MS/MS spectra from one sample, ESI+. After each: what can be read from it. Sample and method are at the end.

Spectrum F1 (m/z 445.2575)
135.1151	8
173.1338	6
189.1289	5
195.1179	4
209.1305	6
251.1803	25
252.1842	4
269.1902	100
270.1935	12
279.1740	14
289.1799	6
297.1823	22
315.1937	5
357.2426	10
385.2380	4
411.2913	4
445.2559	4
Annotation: Peaks explained: 297.1823 C20H25O2+, 279.1740 C20H23O+, 269.1902 C19H25O+. C26H37O6+; most likely C26H36O6 as [M+H]+. No structure assigned. Estimated probability 0.85. Retention 7.0 min.

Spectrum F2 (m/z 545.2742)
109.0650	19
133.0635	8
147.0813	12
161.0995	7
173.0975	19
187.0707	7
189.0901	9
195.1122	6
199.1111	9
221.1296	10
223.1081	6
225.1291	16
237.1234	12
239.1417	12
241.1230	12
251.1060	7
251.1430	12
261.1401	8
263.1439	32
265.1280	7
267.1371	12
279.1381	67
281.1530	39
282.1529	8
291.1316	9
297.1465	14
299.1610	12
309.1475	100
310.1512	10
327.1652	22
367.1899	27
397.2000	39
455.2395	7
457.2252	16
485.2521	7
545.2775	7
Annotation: Tentative composition C30H41O9+. This ion alone may not settle the call. Estimated probability 0.86. Retention 7.0 min.

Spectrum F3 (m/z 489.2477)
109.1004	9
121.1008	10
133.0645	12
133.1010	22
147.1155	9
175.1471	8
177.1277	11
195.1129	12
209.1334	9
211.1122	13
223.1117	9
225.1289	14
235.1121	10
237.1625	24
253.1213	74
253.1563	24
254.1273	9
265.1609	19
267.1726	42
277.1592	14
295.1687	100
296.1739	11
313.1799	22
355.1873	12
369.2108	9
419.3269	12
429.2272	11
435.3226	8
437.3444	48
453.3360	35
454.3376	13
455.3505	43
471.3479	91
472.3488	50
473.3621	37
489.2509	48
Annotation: Assigned ions: 295.1687 C20H23O2+, 267.1726 C19H23O+, 253.1563 C18H21O+, 253.1213 C17H17O2+. Composition C27H37O8+; not identified further. Retention 7.0 min.

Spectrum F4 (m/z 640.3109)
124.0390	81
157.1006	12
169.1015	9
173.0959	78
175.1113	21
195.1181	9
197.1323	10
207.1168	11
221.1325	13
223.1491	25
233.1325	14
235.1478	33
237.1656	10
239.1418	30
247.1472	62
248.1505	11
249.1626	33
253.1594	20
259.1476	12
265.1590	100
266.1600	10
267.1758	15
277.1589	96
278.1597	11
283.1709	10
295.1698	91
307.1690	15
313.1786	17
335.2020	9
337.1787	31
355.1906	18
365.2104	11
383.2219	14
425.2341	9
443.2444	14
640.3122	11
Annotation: Main product ions: 277.1589 C20H21O+, 265.1590 C19H21O+, 173.0959 C12H13O+, 124.0390 C6H6NO2+. Tentative composition C35H46NO10+. Estimated probability 0.64. Retention 7.0 min.

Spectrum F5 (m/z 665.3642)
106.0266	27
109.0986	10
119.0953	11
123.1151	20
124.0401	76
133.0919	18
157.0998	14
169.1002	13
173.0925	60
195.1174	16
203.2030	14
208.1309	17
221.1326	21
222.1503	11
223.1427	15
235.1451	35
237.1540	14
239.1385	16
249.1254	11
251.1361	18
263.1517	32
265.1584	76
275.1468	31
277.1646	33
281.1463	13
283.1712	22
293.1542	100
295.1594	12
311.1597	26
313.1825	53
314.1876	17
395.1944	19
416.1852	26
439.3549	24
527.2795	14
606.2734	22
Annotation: Tentative composition C34H53N2O11+. This ion alone may not settle the call. Retention 7.1 min.

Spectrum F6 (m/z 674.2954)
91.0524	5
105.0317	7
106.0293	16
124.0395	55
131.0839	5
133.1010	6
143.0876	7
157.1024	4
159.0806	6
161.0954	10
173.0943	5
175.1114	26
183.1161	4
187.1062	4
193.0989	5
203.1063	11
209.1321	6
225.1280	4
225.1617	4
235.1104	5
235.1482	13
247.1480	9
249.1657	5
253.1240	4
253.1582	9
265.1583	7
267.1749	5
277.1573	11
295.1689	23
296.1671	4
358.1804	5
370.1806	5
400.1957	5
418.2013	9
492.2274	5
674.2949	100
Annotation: Main product ions: 295.1689 C20H23O2+, 277.1573 C20H21O+, 235.1482 C18H19+, 203.1063 C13H15O2+, 175.1114 C12H15O+, 124.0395 C6H6NO2+. Tentative composition C38H44NO10+. Estimated probability 0.81. Retention 7.1 min.

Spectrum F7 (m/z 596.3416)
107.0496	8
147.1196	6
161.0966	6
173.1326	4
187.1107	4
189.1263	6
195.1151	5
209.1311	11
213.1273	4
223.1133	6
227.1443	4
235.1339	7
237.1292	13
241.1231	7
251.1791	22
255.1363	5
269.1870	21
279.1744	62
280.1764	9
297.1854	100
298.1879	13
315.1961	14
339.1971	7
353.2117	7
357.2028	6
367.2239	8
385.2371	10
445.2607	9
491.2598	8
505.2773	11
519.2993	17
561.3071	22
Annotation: Fragments: 505.2773 C28H41O8+, 279.1744 C20H23O+, 251.1791 C19H23+. C31H50NO10+; most likely C31H46O10 as [M+NH4]+. No structure assigned. Retention 7.1 min.

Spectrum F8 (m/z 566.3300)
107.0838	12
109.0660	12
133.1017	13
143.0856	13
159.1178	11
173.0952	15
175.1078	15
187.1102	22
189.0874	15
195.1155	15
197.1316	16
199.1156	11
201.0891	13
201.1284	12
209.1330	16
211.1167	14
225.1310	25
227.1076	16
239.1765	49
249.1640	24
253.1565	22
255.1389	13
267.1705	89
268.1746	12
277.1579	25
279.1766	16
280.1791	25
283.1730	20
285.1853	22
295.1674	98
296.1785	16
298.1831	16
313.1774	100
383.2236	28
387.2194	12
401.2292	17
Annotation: Peaks explained: 313.1774 C20H25O3+, 295.1674 C20H23O2+. C30H48NO9+; most likely C30H44O9 as [M+NH4]+. No structure assigned. Estimated probability 0.75. Retention 7.1 min.
Possible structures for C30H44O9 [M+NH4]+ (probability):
C=CC(C)=CCC1(C)C(C)C(OC(=O)CCC)C(O)C23C(=CC(O)CC12)C(OC(=O)CCC)OC3OC(C)=O, p=13%
C=CC(C)=CCC1(C)C(C)C(O)C(OC(C)=O)C23C(=CC(O)CC12)C(OC(=O)CCC)OC3OC(=O)CCC, p=3%
other, p=84%

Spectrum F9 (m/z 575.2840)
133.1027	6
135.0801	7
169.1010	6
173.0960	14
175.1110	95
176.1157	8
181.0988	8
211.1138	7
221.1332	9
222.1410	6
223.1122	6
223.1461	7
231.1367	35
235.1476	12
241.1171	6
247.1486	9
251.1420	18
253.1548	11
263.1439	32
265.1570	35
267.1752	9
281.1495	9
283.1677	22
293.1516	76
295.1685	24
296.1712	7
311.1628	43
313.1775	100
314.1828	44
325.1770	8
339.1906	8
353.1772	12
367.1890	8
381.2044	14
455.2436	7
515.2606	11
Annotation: Main product ions: 313.1775 C20H25O3+, 311.1628 C20H23O3+, 293.1516 C20H21O2+, 175.1110 C12H15O+. Tentative composition C31H43O10+. Estimated probability 0.87. Retention 7.2 min.

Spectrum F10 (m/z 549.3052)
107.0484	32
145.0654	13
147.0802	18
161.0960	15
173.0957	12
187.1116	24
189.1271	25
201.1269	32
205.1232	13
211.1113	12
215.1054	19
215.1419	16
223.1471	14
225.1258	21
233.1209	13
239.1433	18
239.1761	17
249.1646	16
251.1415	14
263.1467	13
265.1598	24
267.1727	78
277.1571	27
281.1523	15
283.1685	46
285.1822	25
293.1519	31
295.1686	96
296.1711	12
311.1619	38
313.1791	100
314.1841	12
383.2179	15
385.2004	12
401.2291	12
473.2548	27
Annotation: Fragments: 313.1791 C20H25O3+, 295.1686 C20H23O2+, 267.1727 C19H23O+. Tentative composition C30H45O9+. Estimated probability 0.82. Retention 7.2 min.

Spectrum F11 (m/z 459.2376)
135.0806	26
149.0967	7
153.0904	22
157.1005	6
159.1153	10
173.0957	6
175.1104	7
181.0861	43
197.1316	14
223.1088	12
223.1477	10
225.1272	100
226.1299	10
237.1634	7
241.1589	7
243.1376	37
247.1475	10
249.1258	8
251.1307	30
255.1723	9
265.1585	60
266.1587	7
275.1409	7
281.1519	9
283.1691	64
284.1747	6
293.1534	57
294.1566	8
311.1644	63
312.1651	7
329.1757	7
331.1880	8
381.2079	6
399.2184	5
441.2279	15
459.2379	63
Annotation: Fragments: 311.1644 C20H23O3+, 283.1691 C19H23O2+, 225.1272 C16H17O+. Tentative composition C26H35O7+. Estimated probability 0.86. Retention 7.2 min.

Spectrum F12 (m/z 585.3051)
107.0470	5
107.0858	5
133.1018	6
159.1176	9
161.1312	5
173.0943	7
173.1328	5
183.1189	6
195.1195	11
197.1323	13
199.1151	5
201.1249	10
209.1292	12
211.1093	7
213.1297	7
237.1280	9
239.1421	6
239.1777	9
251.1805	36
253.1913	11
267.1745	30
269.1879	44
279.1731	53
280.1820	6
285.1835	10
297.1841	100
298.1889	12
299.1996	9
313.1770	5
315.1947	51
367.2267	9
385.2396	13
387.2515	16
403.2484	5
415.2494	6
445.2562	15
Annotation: Main product ions: 315.1947 C20H27O3+, 297.1841 C20H25O2+, 279.1731 C20H23O+. Tentative composition C33H45O9+. Estimated probability 0.87. Retention 7.2 min.

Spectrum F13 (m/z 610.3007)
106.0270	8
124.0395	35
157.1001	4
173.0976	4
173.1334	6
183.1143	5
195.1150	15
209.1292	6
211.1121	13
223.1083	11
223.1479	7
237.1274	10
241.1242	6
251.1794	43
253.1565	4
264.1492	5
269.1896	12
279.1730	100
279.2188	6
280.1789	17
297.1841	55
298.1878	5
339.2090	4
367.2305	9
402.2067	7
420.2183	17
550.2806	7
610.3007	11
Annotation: Fragment formulas: 420.2183 C19H34NO9+, 297.1841 C20H25O2+, 279.1730 C20H23O+, 251.1794 C19H23+, 195.1150 C15H15+, 124.0395 C6H6NO2+. Tentative composition C34H44NO9+. Estimated probability 0.90. Retention 7.3 min.

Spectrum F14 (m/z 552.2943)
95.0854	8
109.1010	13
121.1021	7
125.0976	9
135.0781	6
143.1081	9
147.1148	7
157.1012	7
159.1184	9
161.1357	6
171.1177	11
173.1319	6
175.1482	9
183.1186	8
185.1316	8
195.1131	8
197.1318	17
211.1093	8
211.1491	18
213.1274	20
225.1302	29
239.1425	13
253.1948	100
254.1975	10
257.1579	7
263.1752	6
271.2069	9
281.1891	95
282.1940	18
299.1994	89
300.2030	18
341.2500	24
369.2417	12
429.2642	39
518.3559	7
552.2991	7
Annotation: Main product ions: 299.1994 C20H27O2+, 281.1891 C20H25O+, 253.1948 C19H25+. Tentative composition C32H42NO7+. Estimated probability 0.69. Retention 7.3 min.

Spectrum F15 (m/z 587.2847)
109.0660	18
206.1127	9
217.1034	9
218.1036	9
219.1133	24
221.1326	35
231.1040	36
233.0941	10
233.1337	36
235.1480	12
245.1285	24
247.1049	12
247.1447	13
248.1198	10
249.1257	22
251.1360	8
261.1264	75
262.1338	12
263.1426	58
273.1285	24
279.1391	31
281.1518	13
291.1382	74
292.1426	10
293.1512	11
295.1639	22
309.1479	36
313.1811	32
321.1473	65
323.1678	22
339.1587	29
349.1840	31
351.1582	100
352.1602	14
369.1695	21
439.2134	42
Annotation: Tentative composition C32H43O10+. This scan alone may not settle the call. Estimated probability 0.89. Retention 7.3 min.

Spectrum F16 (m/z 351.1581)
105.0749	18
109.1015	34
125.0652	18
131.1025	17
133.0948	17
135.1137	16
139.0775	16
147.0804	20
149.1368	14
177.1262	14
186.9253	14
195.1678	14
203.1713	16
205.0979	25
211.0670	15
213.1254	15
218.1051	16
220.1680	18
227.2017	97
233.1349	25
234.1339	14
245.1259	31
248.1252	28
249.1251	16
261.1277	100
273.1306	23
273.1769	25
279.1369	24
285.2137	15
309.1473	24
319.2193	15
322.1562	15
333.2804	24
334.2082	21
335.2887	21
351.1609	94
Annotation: Mass differences fit C2H2O to 309.1473. Small ions: 109.1015 C8H13+. Retention 7.4 min.

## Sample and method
Organism: Euphorbia myrsinites
MS platform: Maxis II q-TOF
Study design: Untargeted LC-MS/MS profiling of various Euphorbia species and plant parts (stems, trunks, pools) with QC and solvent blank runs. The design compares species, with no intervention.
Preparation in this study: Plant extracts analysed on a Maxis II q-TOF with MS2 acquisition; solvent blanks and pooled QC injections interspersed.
Dataset: Various plant parts
